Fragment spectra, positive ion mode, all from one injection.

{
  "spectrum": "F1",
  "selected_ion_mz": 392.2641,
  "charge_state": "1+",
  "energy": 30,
  "ms2": [[88.112, 100, "C5H14N+"], [97.064, 62, "C6H9O+"], [99.044, 51, "C5H7O2+"], [111.080, 40, "C7H11O+"], [113.060, 74, "C6H9O2+"], [123.081, 44, "C8H11O+"], [132.936, 38], [149.024, 95, "C8H5O3+"], [150.028, 53], [169.087, 55], [206.243, 37]]
}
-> Ion formula probably C19H38NO7+. The spectrum may be mixed. Observed at 3.4 min.

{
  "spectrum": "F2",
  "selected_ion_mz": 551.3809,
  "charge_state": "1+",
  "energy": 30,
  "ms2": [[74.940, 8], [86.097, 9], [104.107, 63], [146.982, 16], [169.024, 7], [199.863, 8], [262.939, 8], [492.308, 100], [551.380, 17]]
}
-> Fragments with one fitting formula: 169.024 C6H5N2O4+, 104.107 C5H14NO+, 86.097 C5H12N+. Candidate ion formulas, none certain: C32H52N2NaO4+ (66% of fragment height). Observed at 3.4 min.

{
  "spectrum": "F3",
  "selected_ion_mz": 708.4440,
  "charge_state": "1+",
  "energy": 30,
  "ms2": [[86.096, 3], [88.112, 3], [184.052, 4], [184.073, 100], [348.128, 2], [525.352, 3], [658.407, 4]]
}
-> Candidate ion formulas, none certain: C35H67NO11P+ (92% of fragment height). If right, neutral C35H66NO11P, [M+H]+. Observed at 3.4 min.

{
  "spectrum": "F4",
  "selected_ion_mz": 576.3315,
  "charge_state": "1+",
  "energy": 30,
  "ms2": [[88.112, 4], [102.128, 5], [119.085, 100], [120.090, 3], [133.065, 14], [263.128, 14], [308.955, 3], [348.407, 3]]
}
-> Candidate ion formulas, none certain: C35H46NO6+ (81% of fragment height). If C35H46NO6+: fragments: 263.128 C15H19O4+, 133.065 C9H9O+, 119.085 C9H11+, 102.128 C6H16N+. Observed at 3.4 min.

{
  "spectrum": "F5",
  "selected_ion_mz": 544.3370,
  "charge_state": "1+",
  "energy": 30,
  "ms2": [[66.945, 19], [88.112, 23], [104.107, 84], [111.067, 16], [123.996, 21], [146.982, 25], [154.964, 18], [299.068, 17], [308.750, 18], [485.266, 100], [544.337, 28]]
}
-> Ion formula probably C26H52NNaO7P+. This scan alone may not settle the call. The spectrum may be mixed. Observed at 3.4 min.

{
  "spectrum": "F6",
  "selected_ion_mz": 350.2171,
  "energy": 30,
  "ms2": [[57.070, 33, "C4H9+"], [71.086, 25, "C5H11+"], [85.101, 39, "C6H13+"], [89.060, 60, "C4H9O2+"], [109.935, 20], [151.097, 100, "C6H15O4+"]]
}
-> Ion formula probably C16H32NO7+. The spectrum may be mixed. Observed at 3.4 min.

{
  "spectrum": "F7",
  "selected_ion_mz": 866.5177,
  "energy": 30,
  "ms2": [[184.073, 100, "C5H15NO4P+"], [185.077, 4], [683.433, 3], [866.524, 3, "precursor"]]
}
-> Ion formula probably C46H77NO12P+. Observed at 3.4 min.
Structure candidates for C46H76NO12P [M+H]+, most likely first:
- CCC=CCC(O)C=CC=CC=CC=CC(O)C(O)CCCC(=O)OCC(COP(=O)([O-])OCC[N+](C)(C)C)OC(=O)CCCCCCCCc1oc(CCC)c(C)c1C (0.22)
- CCC=CCC(O)C=CC=CC=CC=CC(O)C(O)CCCC(=O)OC(COC(=O)CCCCCCCCc1oc(CCC)c(C)c1C)COP(=O)([O-])OCC[N+](C)(C)C (0.20)
- none of these (0.58)

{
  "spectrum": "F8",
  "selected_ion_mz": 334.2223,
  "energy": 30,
  "ms2": [[83.050, 29, "C5H7O+"], [88.893, 23], [89.086, 26], [97.065, 100, "C6H9O+"], [99.045, 36], [101.059, 38, "C5H9O2+"], [113.060, 53, "C6H9O2+"], [131.070, 48, "C6H11O3+"], [149.059, 33, "C9H9O2+"], [160.941, 27], [169.086, 30, "C9H13O3+"], [304.005, 27]]
}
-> Ion formula probably C16H32NO6+. The spectrum may be mixed. Observed at 3.4 min.

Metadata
Mass spectrometer: Thermo Orbitrap ID-X Tribrid
This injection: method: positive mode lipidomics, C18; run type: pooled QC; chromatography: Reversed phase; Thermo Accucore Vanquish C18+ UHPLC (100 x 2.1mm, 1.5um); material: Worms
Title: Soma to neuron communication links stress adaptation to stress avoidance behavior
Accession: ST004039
